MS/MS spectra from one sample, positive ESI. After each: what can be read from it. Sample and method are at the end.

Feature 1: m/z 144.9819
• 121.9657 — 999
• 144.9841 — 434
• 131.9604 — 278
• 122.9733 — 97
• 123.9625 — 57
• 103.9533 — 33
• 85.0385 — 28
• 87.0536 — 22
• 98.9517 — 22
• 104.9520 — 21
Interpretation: Likely inorganic or metal-containing ion. Confidence 0.80. It comes off at 10.1 min.

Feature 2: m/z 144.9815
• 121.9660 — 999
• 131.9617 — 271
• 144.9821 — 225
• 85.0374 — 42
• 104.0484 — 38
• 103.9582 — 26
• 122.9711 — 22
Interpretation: Likely inorganic or metal-containing ion. Confidence 0.80. It comes off at 10.1 min.

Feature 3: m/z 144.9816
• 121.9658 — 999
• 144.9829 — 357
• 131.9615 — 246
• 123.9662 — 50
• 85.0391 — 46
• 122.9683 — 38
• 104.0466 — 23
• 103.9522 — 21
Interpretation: Likely inorganic or metal-containing ion. Confidence 0.80. It comes off at 10.1 min.

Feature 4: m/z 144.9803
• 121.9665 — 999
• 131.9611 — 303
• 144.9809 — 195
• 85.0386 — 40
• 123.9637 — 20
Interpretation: Likely inorganic or metal-containing ion. Confidence 0.80. It comes off at 10.1 min.

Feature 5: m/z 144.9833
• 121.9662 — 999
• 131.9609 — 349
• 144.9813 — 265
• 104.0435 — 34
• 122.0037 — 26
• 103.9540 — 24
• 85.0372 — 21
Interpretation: Best ion formula, uncertain: C5H2N2NaS+. This scan alone may not settle the call. Much of the strong signal is not assigned to this ion. It comes off at 10.2 min.

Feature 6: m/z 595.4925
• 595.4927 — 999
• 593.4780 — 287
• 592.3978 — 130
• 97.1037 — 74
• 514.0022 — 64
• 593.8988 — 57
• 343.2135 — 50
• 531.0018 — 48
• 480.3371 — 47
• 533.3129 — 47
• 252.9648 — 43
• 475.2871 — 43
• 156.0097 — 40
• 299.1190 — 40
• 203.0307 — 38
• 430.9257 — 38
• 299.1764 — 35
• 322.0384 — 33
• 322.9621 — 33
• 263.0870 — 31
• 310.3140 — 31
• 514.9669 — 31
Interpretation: Best ion formula, uncertain: C36H67O6+. It comes off at 10.2 min.

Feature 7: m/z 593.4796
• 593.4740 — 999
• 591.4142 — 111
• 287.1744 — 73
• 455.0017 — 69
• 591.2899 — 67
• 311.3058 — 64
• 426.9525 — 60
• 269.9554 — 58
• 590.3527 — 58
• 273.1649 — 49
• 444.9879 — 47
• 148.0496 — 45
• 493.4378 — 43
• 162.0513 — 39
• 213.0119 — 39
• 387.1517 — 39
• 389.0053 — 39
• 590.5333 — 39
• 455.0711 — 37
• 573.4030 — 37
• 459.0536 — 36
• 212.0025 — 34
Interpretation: Best ion formula, uncertain: C36H65O6+. This scan alone may not settle the call. It comes off at 10.2 min.

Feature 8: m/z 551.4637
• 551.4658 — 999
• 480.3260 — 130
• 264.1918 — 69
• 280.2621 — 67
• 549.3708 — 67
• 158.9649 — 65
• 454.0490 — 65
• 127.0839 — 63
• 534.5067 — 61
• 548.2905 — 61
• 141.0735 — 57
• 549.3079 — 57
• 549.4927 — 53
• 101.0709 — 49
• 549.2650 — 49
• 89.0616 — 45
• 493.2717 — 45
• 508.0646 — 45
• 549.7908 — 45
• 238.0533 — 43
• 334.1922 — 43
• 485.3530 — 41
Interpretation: Fragments with one fitting formula: 101.0709 C4H9N2O+. It comes off at 10.3 min.

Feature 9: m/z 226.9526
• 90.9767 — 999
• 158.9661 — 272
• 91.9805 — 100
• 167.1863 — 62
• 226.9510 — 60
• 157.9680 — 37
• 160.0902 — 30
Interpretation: Likely inorganic or metal-containing ion. Confidence 0.80. It comes off at 10.4 min.

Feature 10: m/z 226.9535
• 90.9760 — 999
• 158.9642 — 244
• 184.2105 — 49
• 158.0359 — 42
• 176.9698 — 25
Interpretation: Probably not a sample metabolite as such: salt cluster ion, C3HO4F3Na3+. This scan alone may not settle the call. Confidence 0.85. It comes off at 10.4 min.

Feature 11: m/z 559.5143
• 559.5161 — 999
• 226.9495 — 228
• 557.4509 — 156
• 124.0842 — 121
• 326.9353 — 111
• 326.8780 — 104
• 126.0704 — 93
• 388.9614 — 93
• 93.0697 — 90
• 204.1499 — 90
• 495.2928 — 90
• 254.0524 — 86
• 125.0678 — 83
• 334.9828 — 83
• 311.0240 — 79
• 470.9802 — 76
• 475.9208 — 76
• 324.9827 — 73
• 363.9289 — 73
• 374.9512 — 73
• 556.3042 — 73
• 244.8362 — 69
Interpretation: Best ion formula, uncertain: C34H68N2NaO2+. Another ion of the same compound would help confirm this. It comes off at 10.4 min.

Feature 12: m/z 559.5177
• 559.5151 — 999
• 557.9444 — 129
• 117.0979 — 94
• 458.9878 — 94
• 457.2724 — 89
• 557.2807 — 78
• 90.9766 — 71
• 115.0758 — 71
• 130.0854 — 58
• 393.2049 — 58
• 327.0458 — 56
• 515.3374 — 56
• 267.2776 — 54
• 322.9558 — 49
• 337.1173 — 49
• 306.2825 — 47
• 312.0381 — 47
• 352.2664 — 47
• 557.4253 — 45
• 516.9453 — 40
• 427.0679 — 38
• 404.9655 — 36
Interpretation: Best ion formula, uncertain: C34H68N2NaO2+. Another ion of the same compound would help confirm this. It comes off at 10.4 min.

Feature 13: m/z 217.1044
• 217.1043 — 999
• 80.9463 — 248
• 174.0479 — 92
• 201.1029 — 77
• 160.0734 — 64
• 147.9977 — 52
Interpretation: Likely inorganic or metal-containing ion. This scan alone may not settle the call. Confidence 0.78. It comes off at 10.4 min.

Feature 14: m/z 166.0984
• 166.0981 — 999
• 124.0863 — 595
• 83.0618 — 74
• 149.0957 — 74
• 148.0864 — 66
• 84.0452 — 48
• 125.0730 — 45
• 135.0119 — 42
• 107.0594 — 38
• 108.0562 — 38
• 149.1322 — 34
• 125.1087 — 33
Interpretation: C8H12N3O+; most likely C8H11N3O as [M+H]+. No structure assigned. Confidence 0.81. It comes off at 10.4 min.
Ranked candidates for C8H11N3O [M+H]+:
  N-(2,4-diaminophenyl)acetamide, CC(=O)Nc1ccc(N)cc1N, p=0.06
  CC(=O)Nc1ccc(C)c(N)n1 (in silico), p=0.05
  CC(=O)Nc1nc(N)ccc1C (in silico), p=0.04
  CC(=O)Nc1cc(C)cc(N)n1 (in silico), p=0.04
  other, p=0.81
Peak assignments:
  m/z 166.0981 C8H12N3O+ (precursor)
  m/z 148.0864 C8H10N3+ (H2O lost)
  m/z 124.0863 C6H10N3+ (C2H2O lost)
  m/z 108.0562 C5H6N3+ (C3H6O lost)
  m/z 107.0594 C6H7N2+ (C2H5NO lost)
  m/z 84.0452 C4H6NO+ (C4H6N2 lost)

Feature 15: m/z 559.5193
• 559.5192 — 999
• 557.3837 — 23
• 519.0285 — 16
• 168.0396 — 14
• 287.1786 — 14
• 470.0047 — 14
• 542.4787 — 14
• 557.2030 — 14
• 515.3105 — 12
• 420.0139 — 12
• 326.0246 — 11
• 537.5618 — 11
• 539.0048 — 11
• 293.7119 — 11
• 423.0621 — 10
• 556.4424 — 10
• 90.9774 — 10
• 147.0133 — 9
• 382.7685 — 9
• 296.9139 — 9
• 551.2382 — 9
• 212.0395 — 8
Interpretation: Best ion formula, uncertain: C34H68N2NaO2+. Another ion of the same compound would help confirm this. It comes off at 10.5 min.

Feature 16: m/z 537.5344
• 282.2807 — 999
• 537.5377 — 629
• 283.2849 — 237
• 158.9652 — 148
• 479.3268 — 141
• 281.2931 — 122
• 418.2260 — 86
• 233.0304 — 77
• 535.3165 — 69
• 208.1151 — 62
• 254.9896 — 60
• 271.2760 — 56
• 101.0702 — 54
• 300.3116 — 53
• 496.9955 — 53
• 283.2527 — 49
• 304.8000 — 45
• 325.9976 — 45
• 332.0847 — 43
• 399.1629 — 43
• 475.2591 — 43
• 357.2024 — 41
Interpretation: Best ion formula, uncertain: C34H69N2O2+. It comes off at 10.5 min.

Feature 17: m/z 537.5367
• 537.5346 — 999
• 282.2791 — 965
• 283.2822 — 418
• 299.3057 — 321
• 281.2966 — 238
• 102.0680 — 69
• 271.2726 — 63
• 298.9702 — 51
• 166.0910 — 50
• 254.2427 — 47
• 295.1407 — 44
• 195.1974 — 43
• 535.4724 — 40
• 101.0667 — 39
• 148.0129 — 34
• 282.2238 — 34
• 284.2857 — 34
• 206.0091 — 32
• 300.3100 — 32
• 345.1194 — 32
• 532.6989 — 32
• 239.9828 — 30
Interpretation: C34H69N2O2+; most likely C34H68N2O2 as [M+H]+. No structure assigned. This scan alone may not settle the call. Confidence 0.92. It comes off at 10.5 min.
Ranked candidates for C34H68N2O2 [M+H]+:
  N-[2-(hexadecanoylamino)ethyl]hexadecanamide, CCCCCCCCCCCCCCCC(=O)NCCNC(=O)CCCCCCCCCCCCCCC, p=0.45
  other, p=0.55
Peak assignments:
  m/z 537.5346 C34H69N2O2+ (precursor)
  m/z 299.3057 C18H39N2O+
  m/z 282.2791 C18H36NO+
  m/z 271.2726 C16H35N2O+

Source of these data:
Sample origin: Homo sapiens
Acquired on: maXis
Study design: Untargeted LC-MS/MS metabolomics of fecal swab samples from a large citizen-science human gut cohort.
Material: feces
Extract: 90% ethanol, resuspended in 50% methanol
Clinical group: healthy
Data set: AmericanGut3K dataset
